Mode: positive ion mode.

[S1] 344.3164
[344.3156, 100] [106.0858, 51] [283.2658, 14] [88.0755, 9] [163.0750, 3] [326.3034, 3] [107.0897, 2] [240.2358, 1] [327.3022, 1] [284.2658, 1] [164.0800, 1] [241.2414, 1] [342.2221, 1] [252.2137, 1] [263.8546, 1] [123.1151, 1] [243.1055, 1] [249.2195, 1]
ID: The ion is C20H42NO3+. A better scan would help confirm this. tR 6.6 min.
Peak assignments: m/z 344.3156 precursor; m/z 326.3034 C20H40NO2+ loss of H2O; m/z 106.0858 C4H12NO2+; m/z 88.0755 C4H10NO+
Chance of each structure for C20H41NO3 [M+H]+: N,N-bis(2-hydroxyethyl)hexadecanamide, CCCCCCCCCCCCCCCC(=O)N(CCO)CCO: 6%; N-[2-(2-hydroxyethoxy)ethyl]hexadecanamide, CCCCCCCCCCCCCCCC(=O)NCCOCCO: 4%; other: 90%

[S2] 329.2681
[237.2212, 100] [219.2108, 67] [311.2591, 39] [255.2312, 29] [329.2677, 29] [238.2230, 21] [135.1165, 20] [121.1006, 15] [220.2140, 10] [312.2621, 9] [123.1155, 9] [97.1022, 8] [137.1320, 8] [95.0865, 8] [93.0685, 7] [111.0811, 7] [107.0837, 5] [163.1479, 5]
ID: Likely the lipid MG 16:1 (C19H36O4, [M+H]+). tR 6.8 min.
Peak assignments: m/z 329.2677 precursor; m/z 311.2591 C19H35O3+ loss of H2O; m/z 255.2312 C16H31O2+ loss of C3H6O2; m/z 237.2212 C16H29O+ loss of C3H8O3; m/z 219.2108 C16H27+ loss of C3H10O4; m/z 163.1479 C12H19+ loss of C7H18O4; m/z 137.1320 C10H17+ loss of C9H20O4; m/z 135.1165 C10H15+ loss of C9H22O4; m/z 123.1155 C9H15+; m/z 121.1006 C9H13+; m/z 111.0811 C7H11O+; m/z 95.0865 C7H11+; m/z 93.0685 C7H9+

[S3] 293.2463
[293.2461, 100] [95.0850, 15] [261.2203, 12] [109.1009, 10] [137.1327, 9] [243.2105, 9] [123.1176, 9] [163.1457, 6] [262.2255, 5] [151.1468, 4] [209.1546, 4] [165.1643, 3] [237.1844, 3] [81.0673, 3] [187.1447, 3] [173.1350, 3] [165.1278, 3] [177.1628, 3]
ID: Tentatively the lipid FA 18:3 methyl ester (C19H32O2, [M+H]+). tR 6.8 min.
Peak assignments: m/z 293.2461 precursor; m/z 261.2203 C18H29O+ loss of CH4O; m/z 243.2105 C18H27+ loss of CH6O2; m/z 237.1844 C15H25O2+ loss of C4H8; m/z 209.1546 C13H21O2+ loss of C6H12; m/z 177.1628 C13H21+ loss of C6H12O2; m/z 165.1643 C12H21+ loss of C7H12O2; m/z 165.1278 C11H17O+ loss of C8H16O; m/z 151.1468 C11H19+ loss of C8H14O2; m/z 137.1327 C10H17+ loss of C9H16O2; m/z 123.1176 C9H15+ loss of C10H18O2; m/z 109.1009 C8H13+ loss of C11H20O2; m/z 95.0850 C7H11+ loss of C12H22O2

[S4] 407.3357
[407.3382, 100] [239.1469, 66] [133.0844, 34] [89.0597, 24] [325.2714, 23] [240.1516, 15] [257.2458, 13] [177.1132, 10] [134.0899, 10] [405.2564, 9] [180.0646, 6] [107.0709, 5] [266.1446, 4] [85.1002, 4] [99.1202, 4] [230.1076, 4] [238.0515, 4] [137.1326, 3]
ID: [M+H]+ of C22H46O6; a weak lead is Laureth-5, CCCCCCCCCCCCOCCOCCOCCOCCOCCO or something close to it. Class: Organooxygen compounds. tR 6.7 min.
Peak assignments: m/z 407.3382 precursor; m/z 325.2714 C20H37O3+ loss of C2H10O3; m/z 257.2458 C16H33O2+ loss of C6H14O4; m/z 239.1469 C10H23O6+ loss of C12H24; m/z 137.1326 C10H17+; m/z 107.0709 C4H11O3+; m/z 85.1002 C6H13+
Chance of each structure for C22H46O6 [M+H]+: Laureth-5, CCCCCCCCCCCCOCCOCCOCCOCCOCCO: 57%; CCCCCCCCCC(C)COCCOCCOCCOCCOCCO: 4%; CCCCCCCCC(C)CCOCCOCCOCCOCCOCCO: 4%; other: 35%

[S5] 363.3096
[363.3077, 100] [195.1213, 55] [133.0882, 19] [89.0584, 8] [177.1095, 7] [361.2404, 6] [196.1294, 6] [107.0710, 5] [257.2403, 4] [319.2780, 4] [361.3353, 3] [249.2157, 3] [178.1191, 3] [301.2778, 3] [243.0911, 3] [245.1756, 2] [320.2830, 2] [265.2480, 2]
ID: [M+H]+ of C20H42O5; a weak lead is 3,6,9,12-Tetraoxatetracosan-1-ol, CCCCCCCCCCCCOCCOCCOCCOCCO or something close to it. A better scan would help confirm this. tR 6.7 min.
Peak assignments: m/z 363.3077 precursor; m/z 195.1213 C8H19O5+ loss of C12H24; m/z 107.0710 C4H11O3+
Chance of each structure for C20H42O5 [M+H]+: 3,6,9,12-Tetraoxatetracosan-1-ol, CCCCCCCCCCCCOCCOCCOCCOCCO: 17%; other: 83%

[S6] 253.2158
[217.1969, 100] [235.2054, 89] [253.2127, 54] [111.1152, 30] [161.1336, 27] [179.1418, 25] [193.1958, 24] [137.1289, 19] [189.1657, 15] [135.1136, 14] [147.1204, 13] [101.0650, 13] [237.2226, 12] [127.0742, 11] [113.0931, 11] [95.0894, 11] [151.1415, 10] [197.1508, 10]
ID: Mass differences fit H2O to 235.2054, C2H4O2 to 193.1958. Small ions: 111.1152 C8H15+. No formula scored well. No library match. tR 6.8 min.

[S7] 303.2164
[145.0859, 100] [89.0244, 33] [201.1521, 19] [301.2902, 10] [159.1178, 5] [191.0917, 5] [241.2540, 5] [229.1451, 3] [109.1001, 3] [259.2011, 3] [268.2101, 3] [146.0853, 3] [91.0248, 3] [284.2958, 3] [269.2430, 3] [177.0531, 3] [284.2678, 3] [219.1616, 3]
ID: Tentative composition C16H31O5+. A better scan would help confirm this. tR 6.8 min.
Peak assignments: m/z 191.0917 C8H15O5+ loss of C8H16; m/z 145.0859 C7H13O3+ loss of C9H18O2

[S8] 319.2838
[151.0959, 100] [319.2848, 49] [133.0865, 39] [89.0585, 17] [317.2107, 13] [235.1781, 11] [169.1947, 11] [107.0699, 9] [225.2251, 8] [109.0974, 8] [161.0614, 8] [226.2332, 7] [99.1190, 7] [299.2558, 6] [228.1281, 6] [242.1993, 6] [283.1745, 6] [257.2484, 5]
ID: C18H39O4+; most likely C18H38O4 as [M+H]+. No structure assigned. A better scan would help confirm this. tR 6.7 min.
Peak assignments: m/z 319.2848 precursor; m/z 257.2484 C16H33O2+ loss of C2H6O2; m/z 169.1947 C12H25+ loss of C6H14O4; m/z 151.0959 C6H15O4+ loss of C12H24; m/z 107.0699 C4H11O3+

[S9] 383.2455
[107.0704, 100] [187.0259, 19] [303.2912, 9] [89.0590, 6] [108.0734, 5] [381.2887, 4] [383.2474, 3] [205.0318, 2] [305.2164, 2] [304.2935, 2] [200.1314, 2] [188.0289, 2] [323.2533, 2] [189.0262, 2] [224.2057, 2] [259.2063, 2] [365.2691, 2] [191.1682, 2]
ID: [M+H]+ of C18H38O6S; a weak lead is 2-(2-tetradecoxyethoxy)ethyl hydrogen sulfate, CCCCCCCCCCCCCCOCCOCCOS(=O)(=O)O or something close to it. Class: Organic sulfuric acids and derivatives. A better scan would help confirm this. tR 6.6 min.
Peak assignments: m/z 383.2474 precursor; m/z 187.0259 C4H11O6S+ loss of C14H28; m/z 107.0704 C4H11O3+; m/z 89.0590 C4H9O2+
Chance of each structure for C18H38O6S [M+H]+: 2-(2-tetradecoxyethoxy)ethyl hydrogen sulfate, CCCCCCCCCCCCCCOCCOCCOS(=O)(=O)O: 60%; other: 40%

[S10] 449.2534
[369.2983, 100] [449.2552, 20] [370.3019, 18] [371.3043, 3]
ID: [M+Na]+ of C20H42O7S; probably 2-[2-(2-tetradecoxyethoxy)ethoxy]ethyl hydrogen sulfate, CCCCCCCCCCCCCCOCCOCCOCCOS(=O)(=O)O or a near isomer. Class: Organic sulfuric acids and derivatives. tR 6.7 min.
Peak assignments: m/z 449.2552 precursor; m/z 369.2983 C20H42NaO4+ loss of SO3
Chance of each structure for C20H42O7S [M+Na]+: 2-[2-(2-tetradecoxyethoxy)ethoxy]ethyl hydrogen sulfate, CCCCCCCCCCCCCCOCCOCCOCCOS(=O)(=O)O: 79%; other: 21%

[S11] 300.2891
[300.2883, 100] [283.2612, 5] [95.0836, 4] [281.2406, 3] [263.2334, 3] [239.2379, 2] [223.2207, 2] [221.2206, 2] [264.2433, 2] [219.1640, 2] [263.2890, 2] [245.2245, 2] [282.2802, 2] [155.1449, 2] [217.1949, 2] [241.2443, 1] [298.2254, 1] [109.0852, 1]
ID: The ion is C18H38NO2+. tR 6.8 min.

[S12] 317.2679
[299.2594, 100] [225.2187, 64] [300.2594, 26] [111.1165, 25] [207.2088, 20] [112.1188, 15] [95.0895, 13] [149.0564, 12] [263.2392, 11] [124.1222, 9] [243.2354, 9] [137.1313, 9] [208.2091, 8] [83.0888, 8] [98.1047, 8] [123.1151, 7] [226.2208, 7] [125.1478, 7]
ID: C18H37O4+; most likely C18H36O4 as [M+H]+. No structure assigned. A better scan would help confirm this. tR 6.8 min.
Peak assignments: m/z 299.2594 C18H35O3+ loss of H2O; m/z 207.2088 C15H27+ loss of C3H10O4; m/z 137.1313 C10H17+ loss of C8H20O4; m/z 111.1165 C8H15+

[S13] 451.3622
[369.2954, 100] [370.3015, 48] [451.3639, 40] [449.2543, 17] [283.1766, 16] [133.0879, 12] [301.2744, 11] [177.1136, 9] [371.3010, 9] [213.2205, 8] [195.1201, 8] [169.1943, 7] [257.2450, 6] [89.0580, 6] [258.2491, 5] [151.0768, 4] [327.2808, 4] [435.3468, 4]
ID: The ion is C24H51O7+. A better scan would help confirm this. Some main peaks are unassigned, so the spectrum may be mixed. tR 6.7 min.

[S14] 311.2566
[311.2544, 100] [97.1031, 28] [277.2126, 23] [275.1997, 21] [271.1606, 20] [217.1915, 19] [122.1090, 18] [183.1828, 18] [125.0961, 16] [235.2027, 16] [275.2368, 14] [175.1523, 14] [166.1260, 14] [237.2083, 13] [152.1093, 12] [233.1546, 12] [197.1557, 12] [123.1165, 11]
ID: Tentative composition C19H35O3+. Some main peaks are unassigned, so the spectrum may be mixed. tR 6.7 min.

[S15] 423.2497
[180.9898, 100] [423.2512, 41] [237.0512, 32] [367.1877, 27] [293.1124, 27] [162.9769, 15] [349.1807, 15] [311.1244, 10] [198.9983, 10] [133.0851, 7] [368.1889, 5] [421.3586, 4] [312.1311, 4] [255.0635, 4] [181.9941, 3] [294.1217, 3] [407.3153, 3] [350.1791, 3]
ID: Likely dibutyl 2-dibutoxyphosphorylbutanedioate, CCCCOC(=O)CC(C(=O)OCCCC)P(=O)(OCCCC)OCCCC (C20H39O7P, [M+H]+). tR 6.8 min.
Peak assignments: m/z 423.2512 precursor; m/z 367.1877 C16H32O7P+ loss of C4H8; m/z 311.1244 C12H24O7P+ loss of C8H16; m/z 293.1124 C12H22O6P+ loss of C8H18O; m/z 237.0512 C8H14O6P+ loss of C12H26O; m/z 198.9983 C4H8O7P+; m/z 180.9898 C4H6O6P+; m/z 133.0851 C6H13O3+
Chance of each structure for C20H39O7P [M+H]+: dibutyl 2-dibutoxyphosphorylbutanedioate, CCCCOC(=O)CC(C(=O)OCCCC)P(=O)(OCCCC)OCCCC: 74%; other: 26%

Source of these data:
Source: Homo sapiens
Acquired on: maXis
Preparation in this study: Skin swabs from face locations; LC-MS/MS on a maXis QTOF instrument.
Time: day 1, 24 hours after first use
Material: facial skin swab
Treatment: Colgate facial cleanser
Study: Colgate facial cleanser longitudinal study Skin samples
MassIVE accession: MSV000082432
